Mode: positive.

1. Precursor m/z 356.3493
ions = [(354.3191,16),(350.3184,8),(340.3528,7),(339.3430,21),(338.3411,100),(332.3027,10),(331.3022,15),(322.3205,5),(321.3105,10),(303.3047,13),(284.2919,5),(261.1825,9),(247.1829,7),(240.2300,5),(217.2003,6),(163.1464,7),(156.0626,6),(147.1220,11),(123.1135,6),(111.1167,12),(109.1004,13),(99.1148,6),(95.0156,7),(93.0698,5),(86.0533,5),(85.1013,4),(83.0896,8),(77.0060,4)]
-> By mass alone: 111.1167 C8H15+, 109.1004 C8H13+. Retention time: 7.1 min.

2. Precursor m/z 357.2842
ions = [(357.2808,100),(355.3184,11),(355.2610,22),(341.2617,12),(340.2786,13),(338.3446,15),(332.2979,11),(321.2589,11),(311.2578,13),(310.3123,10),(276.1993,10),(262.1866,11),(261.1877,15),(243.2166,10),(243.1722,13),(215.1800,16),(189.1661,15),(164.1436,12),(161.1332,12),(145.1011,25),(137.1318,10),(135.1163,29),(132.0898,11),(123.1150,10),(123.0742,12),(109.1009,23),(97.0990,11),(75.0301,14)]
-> By mass alone: 164.1436 C11H18N+, 145.1011 C11H13+, 137.1318 C10H17+, 135.1163 C10H15+, 109.1009 C8H13+. Retention time: 7.3 min.

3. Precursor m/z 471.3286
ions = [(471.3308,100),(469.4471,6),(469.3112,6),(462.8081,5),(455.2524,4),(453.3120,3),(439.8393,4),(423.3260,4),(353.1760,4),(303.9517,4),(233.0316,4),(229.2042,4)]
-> Ion formula probably C24H48NaO7+. This ion alone may not settle the call. Retention time: 7.3 min.

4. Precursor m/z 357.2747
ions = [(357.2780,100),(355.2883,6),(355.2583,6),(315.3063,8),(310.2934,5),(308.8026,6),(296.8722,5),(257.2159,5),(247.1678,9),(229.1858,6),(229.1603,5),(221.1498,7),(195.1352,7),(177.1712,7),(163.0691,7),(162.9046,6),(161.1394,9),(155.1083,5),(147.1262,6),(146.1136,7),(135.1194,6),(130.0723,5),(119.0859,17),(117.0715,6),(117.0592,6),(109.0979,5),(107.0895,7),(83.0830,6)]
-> By mass alone: 119.0859 C9H11+. Retention time: 7.4 min.

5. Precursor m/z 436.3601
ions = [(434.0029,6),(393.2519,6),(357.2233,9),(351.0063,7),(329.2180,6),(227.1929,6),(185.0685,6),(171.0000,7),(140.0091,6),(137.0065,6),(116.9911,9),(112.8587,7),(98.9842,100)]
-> Ion formula probably C24H52O4P+. The selected precursor is its M+1 isotope peak. Confidence 0.51. Retention time: 7.5 min.

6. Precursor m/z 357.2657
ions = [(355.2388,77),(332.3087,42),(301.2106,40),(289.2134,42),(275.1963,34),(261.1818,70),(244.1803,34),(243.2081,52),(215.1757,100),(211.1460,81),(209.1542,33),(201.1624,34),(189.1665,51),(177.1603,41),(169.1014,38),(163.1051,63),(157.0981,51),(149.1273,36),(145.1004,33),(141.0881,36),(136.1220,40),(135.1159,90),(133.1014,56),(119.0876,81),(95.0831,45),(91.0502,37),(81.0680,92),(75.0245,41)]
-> By mass alone: 149.1273 C6H17N2O2+, 145.1004 C11H13+, 135.1159 C10H15+, 133.1014 C10H13+. Retention time: 7.6 min.

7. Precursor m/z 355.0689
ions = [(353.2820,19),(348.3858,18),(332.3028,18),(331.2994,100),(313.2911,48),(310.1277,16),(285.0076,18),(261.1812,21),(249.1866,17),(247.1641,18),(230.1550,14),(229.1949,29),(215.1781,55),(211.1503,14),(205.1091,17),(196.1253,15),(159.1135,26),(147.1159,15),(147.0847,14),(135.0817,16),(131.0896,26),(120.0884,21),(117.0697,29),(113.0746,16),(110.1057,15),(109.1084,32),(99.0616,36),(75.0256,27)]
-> By mass alone: 147.1159 C11H15+, 117.0697 C9H9+. Retention time: 7.6 min.

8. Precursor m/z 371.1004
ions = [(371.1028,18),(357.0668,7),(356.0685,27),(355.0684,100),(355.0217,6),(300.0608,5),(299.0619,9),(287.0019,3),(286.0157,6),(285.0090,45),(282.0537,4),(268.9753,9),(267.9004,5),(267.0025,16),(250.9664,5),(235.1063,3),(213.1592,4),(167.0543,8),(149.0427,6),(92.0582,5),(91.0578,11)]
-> Likely siloxane background ion. Confidence 0.95. Retention time: 7.6 min.

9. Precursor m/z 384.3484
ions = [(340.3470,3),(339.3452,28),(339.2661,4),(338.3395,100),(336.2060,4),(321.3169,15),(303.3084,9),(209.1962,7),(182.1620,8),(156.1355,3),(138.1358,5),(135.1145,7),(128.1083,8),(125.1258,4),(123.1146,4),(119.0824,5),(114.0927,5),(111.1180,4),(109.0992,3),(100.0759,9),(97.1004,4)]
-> The ion is C23H46NO3+. A better scan would help confirm this. Confidence 0.96. Retention time: 7.7 min.
Assigned peaks: m/z 100.0759 C5H10NO+; m/z 338.3395 C22H44NO+ loss of CH2O2

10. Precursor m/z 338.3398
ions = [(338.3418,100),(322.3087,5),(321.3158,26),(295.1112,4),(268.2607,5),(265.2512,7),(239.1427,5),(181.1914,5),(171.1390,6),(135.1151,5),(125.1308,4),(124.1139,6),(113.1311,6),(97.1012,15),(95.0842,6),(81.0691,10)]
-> C22H44NO+; most likely C22H43NO as [M+H]+. No structure assigned. A better scan would help confirm this. Confidence 0.80. Retention time: 7.7 min.
Assigned peaks: m/z 81.0691 C6H9+; m/z 97.1012 C7H13+; m/z 265.2512 C18H33O+ loss of C4H11N; m/z 321.3158 C22H41O+ loss of NH3; m/z 322.3087 C21H40NO+ loss of CH4; m/z 338.3418 C22H44NO+ precursor

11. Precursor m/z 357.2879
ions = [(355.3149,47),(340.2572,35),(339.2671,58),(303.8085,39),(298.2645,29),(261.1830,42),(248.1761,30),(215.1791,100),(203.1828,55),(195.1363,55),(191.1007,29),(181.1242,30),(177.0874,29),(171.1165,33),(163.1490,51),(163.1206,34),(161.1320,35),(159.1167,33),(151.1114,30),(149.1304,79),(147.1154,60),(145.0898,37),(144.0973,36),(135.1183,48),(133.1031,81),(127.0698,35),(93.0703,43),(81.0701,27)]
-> Ion formula probably C18H37N4O3+. This spectrum alone may not be enough to confirm it. Retention time: 7.8 min.

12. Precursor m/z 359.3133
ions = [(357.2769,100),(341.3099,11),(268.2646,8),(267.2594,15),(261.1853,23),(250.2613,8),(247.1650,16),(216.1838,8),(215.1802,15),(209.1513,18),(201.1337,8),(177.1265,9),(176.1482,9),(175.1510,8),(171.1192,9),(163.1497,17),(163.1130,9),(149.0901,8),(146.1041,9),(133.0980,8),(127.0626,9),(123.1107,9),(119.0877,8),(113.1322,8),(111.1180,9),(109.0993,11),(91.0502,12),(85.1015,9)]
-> The ion is C21H43O4+. A better scan would help confirm this. Much of the strong signal is not assigned to this ion. Retention time: 7.8 min.

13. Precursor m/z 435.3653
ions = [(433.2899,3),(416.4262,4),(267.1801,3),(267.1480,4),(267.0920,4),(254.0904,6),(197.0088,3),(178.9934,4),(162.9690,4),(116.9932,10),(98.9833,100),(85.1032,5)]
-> Ion formula probably C24H51O6+. May be an in-source fragment. Much of the strong signal is not assigned to this ion. Retention time: 7.8 min.

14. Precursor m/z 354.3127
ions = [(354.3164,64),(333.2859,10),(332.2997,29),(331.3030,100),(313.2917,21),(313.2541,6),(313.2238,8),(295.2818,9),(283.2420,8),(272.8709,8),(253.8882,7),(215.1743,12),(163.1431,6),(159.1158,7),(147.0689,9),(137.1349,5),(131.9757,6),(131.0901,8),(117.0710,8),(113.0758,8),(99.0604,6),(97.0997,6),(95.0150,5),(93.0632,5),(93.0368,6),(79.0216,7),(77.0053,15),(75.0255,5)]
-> By mass alone: 163.1431 C7H19N2O2+, 159.1158 C12H15+. Retention time: 7.9 min.

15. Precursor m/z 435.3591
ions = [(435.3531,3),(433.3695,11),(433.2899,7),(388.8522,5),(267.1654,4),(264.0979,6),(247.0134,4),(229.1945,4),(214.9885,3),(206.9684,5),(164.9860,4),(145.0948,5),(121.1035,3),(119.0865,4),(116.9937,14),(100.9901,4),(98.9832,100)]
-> Tentatively Tris(2-ethylhexyl)phosphate, CCCCC(CC)COP(=O)(OCC(CC)CCCC)OCC(CC)CCCC (C24H51O4P, [M+H]+). Confidence 0.65. Retention time: 7.9 min.
Assigned peaks: m/z 98.9832 H4O4P+; m/z 229.1945 C17H25+
Ranked candidates for C24H51O4P [M+H]+: Tris(2-ethylhexyl)phosphate, CCCCC(CC)COP(=O)(OCC(CC)CCCC)OCC(CC)CCCC: 0.65; dodecyl dihexyl phosphate, CCCCCCCCCCCCOP(=O)(OCCCCCC)OCCCCCC: 0.05; something else: 0.30

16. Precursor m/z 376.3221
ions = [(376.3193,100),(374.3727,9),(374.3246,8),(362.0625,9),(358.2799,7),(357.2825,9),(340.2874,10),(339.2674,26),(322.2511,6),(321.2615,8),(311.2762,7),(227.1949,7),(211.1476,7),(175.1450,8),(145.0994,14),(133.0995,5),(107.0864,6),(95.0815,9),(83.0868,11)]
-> Ion formula probably C24H42NO2+. A better scan would help confirm this. Retention time: 7.9 min.

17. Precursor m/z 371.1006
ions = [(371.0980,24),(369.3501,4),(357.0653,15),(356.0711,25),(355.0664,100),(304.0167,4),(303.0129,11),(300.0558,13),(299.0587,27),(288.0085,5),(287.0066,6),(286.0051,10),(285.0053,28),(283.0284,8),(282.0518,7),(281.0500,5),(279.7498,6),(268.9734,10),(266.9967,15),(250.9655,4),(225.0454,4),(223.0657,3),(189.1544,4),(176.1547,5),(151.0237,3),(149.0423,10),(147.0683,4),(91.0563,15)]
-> Likely siloxane background ion. Confidence 0.95. Retention time: 8.1 min.

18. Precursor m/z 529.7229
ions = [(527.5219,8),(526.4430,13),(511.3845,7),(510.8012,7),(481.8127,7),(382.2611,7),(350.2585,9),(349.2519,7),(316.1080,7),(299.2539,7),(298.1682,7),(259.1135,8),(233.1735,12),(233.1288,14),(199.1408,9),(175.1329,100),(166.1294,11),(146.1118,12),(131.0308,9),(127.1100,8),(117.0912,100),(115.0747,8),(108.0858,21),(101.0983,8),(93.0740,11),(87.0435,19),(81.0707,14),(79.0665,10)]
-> By mass alone: 117.0912 C6H13O2+, 87.0435 C4H7O2+, 81.0707 C6H9+. Retention time: 8.6 min.

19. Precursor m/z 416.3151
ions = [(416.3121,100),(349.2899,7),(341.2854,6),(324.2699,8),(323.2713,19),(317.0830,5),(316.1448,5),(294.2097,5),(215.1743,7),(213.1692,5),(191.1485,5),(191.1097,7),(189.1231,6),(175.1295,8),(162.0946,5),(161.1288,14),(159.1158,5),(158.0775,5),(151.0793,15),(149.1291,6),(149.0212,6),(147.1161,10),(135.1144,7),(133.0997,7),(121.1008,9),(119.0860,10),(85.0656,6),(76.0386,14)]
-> [M+H-H2O]+ of C26H43NO4; a weak lead is Glycolithocholic acid, CC(CCC(=O)NCC(=O)O)C1CCC2C3CCC4CC(O)CCC4(C)C3CCC12C or something close to it. Retention time: 8.6 min.

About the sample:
MS platform: maXis
Study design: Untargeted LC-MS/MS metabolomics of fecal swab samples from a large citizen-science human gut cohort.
Run type: blank
Title: AmericanGut3K dataset
Keywords: Fecal
